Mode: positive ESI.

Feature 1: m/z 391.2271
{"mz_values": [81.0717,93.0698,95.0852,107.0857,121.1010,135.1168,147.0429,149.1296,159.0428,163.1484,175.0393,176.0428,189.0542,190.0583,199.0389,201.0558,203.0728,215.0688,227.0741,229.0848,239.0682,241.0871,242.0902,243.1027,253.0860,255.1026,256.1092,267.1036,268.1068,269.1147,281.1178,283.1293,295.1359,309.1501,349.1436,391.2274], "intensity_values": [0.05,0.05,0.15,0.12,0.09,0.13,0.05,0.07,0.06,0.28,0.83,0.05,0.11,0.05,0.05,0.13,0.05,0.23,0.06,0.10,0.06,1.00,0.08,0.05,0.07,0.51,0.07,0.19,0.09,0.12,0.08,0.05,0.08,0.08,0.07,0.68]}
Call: Fragments with one fitting formula: 163.1484 C12H19+, 135.1168 C10H15+, 121.1010 C9H13+, 107.0857 C8H11+, 95.0852 C7H11+, 93.0698 C7H9+. Retention 8.3 min.

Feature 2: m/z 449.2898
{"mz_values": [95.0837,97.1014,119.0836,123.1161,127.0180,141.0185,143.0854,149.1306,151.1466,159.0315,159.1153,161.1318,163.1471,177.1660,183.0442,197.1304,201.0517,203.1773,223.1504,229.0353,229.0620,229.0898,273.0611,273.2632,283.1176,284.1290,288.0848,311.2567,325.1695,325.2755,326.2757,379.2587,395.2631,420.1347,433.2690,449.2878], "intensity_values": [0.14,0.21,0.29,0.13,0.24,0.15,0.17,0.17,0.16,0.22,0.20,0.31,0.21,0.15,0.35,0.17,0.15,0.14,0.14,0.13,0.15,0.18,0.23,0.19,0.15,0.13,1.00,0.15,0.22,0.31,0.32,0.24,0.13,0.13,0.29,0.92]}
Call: Tentative composition C26H41O6+. Much of the strong signal is not assigned to this ion. Retention 8.4 min.

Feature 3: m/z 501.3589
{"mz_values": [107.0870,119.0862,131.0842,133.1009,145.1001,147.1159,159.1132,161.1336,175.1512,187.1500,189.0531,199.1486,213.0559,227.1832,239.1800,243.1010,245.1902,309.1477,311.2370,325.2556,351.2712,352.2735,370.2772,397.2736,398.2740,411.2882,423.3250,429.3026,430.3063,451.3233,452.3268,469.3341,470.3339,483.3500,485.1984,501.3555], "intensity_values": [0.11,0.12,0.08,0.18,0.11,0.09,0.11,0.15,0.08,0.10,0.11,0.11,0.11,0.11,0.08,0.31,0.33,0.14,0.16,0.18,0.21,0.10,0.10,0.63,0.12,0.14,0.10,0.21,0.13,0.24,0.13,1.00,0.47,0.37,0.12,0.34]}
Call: Tentative composition C31H49O5+. This scan alone may not settle the call. Retention 8.3 min.

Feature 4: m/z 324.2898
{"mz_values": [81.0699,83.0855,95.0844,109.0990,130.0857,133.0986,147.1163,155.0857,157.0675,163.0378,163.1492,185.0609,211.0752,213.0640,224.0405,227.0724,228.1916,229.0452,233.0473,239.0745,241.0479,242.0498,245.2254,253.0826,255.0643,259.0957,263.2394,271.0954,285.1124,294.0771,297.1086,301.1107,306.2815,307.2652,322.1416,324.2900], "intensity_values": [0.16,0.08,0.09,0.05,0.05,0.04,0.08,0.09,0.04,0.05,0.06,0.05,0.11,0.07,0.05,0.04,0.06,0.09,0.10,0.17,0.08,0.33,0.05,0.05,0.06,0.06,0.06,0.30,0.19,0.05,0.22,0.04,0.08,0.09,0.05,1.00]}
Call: Ion C20H38NO2+, likely [M+H]+ of C20H37NO2; structure open. Retention 8.1 min.

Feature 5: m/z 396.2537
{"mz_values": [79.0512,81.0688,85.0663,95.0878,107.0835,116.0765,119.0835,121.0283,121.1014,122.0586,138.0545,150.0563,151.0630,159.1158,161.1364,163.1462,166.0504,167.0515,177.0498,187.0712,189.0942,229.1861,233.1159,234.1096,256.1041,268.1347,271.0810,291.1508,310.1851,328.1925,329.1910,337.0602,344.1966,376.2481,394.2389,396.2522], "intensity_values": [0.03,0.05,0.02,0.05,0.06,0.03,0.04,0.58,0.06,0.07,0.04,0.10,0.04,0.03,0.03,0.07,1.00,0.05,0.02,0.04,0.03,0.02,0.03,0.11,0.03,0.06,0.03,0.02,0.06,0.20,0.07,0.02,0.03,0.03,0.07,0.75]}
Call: Ion C25H34NO3+, likely [M+H]+ of C25H33NO3; structure open. This scan alone may not settle the call. Retention 8.2 min.
Annotated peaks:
- 396.2522 C25H34NO3+ precursor
- 329.1910 C24H25O+ loss of CH9NO2
- 166.0504 C8H8NO3+
- 121.1014 C9H13+
- 121.0283 C7H5O2+
- 81.0688 C6H9+

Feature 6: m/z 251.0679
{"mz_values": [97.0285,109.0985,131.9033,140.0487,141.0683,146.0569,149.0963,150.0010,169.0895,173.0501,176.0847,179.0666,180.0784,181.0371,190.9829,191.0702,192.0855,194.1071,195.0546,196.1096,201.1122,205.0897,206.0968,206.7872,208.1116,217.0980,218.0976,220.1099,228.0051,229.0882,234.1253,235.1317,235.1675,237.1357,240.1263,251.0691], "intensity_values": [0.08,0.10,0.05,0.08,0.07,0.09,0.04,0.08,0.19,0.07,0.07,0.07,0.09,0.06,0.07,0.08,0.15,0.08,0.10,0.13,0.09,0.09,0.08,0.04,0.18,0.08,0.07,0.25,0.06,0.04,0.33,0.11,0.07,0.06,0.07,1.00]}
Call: Fragments with one fitting formula: 97.0285 C5H5O2+. Retention 8.4 min.

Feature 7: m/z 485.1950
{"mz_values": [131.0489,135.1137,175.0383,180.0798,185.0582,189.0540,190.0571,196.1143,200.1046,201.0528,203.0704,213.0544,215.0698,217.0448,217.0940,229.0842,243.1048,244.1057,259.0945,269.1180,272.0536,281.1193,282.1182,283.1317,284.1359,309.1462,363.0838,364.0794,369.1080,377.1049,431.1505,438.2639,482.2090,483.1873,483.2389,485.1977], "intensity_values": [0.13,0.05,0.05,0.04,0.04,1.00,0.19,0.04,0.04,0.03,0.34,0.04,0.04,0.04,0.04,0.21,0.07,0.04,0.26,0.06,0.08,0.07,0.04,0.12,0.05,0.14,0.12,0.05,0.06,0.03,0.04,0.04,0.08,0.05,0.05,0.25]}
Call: Tentative composition C30H29O6+. This scan alone may not settle the call. Retention 8.4 min.
Ranked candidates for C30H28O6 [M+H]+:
- 0.06 C=C(C)C1C(c2cc3ccc(=O)oc3cc2OC)C=C(C)CC1c1cc2ccc(=O)oc2cc1OC
- 0.04 C=C(C)C1C(c2c(OC)ccc3ccc(=O)oc23)C=C(C)CC1c1c(OC)ccc2ccc(=O)oc12
- 0.03 COc1ccc2ccc(=O)oc2c1C=CC1(C)CCC(C)=CC1c1c(OC)ccc2ccc(=O)oc12
- 0.87 other
Annotated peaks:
- 485.1977 C30H29O6+ precursor
- 283.1317 C18H19O3+
- 269.1180 C17H17O3+
- 215.0698 C13H11O3+
- 213.0544 C13H9O3+
- 203.0704 C12H11O3+
- 189.0540 C11H9O3+
- 175.0383 C10H7O3+
- 131.0489 C9H7O+

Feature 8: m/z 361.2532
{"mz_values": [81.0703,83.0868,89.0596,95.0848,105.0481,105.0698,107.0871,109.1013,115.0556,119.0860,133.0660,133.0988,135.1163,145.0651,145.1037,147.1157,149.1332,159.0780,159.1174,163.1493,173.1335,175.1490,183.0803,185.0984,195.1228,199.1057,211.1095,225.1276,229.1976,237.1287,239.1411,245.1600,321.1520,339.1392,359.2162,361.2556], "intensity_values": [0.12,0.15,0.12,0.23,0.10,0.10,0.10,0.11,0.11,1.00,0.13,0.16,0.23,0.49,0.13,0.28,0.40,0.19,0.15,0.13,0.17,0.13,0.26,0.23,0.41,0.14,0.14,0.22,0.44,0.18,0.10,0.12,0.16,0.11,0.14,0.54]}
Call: Fragments with one fitting formula: 159.1174 C12H15+, 135.1163 C10H15+, 119.0860 C9H11+, 109.1013 C8H13+, 105.0698 C8H9+, 95.0848 C7H11+, 89.0596 C4H9O2+, 81.0703 C6H9+. Retention 8.3 min.

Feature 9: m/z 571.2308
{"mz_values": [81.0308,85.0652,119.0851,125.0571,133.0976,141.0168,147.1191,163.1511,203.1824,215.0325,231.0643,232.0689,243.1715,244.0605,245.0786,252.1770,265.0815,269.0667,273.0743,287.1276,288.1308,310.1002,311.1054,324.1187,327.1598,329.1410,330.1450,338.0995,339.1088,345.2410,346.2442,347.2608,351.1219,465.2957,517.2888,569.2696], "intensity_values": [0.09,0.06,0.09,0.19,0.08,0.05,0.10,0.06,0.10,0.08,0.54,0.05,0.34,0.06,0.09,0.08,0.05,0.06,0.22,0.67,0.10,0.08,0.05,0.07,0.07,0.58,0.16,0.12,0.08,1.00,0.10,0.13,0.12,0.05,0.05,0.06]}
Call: Fragments with one fitting formula: 119.0851 C9H11+, 85.0652 C5H9O+. Retention 8.4 min.

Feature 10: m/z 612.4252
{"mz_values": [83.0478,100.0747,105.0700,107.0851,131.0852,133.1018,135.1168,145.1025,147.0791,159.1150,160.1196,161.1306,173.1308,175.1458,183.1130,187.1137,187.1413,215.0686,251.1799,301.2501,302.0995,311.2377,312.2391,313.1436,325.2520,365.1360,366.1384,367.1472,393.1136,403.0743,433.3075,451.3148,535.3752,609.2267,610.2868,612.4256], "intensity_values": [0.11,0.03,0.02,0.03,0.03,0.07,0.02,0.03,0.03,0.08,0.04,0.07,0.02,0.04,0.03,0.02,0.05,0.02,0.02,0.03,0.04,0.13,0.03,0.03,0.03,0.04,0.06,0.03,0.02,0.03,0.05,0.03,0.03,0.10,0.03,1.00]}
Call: Tentative composition C37H58NO6+. Retention 8.4 min.

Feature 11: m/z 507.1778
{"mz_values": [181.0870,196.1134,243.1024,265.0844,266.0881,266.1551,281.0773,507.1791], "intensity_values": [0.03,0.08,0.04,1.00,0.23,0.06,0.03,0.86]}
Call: Tentative composition C30H28NaO6+. Retention 8.2 min.
Annotated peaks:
- 507.1791 C30H28NaO6+ precursor
- 243.1024 C15H15O3+

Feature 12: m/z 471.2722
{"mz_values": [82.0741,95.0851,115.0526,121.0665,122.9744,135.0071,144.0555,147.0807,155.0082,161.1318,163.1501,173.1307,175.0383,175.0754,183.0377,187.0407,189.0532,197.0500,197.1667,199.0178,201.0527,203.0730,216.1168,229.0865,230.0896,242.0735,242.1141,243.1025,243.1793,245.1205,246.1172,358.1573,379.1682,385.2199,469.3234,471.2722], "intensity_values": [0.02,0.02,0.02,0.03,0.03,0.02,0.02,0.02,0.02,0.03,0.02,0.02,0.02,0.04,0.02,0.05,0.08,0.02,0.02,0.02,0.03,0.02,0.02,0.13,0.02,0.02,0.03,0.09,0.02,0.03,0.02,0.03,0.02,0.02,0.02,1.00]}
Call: Tentative composition C26H40NaO6+. This scan alone may not settle the call. Retention 8.4 min.

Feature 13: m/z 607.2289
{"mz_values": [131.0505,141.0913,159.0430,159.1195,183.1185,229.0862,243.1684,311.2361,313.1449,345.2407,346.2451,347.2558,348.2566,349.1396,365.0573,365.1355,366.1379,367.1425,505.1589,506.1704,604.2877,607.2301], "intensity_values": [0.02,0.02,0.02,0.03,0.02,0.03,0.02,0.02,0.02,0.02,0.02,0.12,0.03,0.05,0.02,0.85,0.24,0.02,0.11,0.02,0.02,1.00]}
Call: Tentative composition C35H36NaO8+. Retention 8.4 min.
Annotated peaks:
- 607.2301 C35H36NaO8+ precursor
- 505.1589 C30H26NaO6+
- 365.1355 C20H22NaO5+
- 349.1396 C20H22NaO4+

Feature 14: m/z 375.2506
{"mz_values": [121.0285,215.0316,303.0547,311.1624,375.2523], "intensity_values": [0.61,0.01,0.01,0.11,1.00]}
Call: Tentatively the lipid MG 18:3 (C21H36O4, [M+Na]+). Another ion of the same compound would help confirm this. Retention 8.1 min.
Annotated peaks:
- 375.2523 C21H36NaO4+ precursor
- 121.0285 C7H5O2+

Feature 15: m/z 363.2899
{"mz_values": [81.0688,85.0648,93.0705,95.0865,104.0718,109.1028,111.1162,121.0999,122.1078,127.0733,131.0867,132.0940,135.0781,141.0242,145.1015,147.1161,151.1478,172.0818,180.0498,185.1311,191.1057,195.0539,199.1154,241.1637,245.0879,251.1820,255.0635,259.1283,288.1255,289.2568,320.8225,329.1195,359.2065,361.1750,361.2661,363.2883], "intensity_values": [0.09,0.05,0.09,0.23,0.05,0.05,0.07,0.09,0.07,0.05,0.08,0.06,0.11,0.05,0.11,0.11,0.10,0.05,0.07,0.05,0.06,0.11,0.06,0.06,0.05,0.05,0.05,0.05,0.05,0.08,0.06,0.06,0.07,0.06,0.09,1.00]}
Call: Tentative composition C23H39O3+. Retention 8.5 min.

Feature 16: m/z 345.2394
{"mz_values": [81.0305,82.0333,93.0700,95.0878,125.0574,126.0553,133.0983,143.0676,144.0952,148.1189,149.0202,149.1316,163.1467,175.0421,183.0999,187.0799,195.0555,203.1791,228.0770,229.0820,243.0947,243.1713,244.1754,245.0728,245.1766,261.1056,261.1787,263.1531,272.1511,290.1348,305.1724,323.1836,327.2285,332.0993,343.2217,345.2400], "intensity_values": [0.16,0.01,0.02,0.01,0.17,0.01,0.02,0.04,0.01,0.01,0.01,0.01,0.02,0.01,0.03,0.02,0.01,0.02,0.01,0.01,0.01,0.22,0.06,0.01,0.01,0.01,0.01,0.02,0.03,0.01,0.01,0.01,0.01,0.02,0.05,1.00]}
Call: Ion C20H34NaO3+, likely [M+Na]+ of C20H34O3; structure open. Retention 8.3 min.
Ranked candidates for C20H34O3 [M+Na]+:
- 0.11 CC(C)CC(=O)OC1CC2(C)OC(C)(C)C1CC1C(C)CCC12
- 0.05 CC1=CCC2(C)CCC(O)(C(C)C)C2C(OC(=O)CC(C)C)C1
- 0.04 CCC(C)C(=O)OC(C)(C)C12CC3CC(C1)C(C(C)(C)O)(C3)C2
- 0.80 other
Annotated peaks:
- 345.2400 C20H34NaO3+ precursor
- 327.2285 C20H32NaO2+ loss of H2O
- 243.1713 C15H24NaO+
- 203.1791 C15H23+
- 183.0999 C8H16NaO3+
- 149.1316 C11H17+
- 149.0202 C6H6NaO3+
- 143.0676 C5H12NaO3+
- 125.0574 C5H10NaO2+
- 93.0700 C7H9+
- 81.0305 C3H6NaO+

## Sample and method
Organism or sample type: Citrus sinensis
Instrument: maXis 4G
Preparation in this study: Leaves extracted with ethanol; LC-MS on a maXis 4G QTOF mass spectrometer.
This injection: material: leaf; extract: ethanol; method: maXis 4G LC-MS
Study: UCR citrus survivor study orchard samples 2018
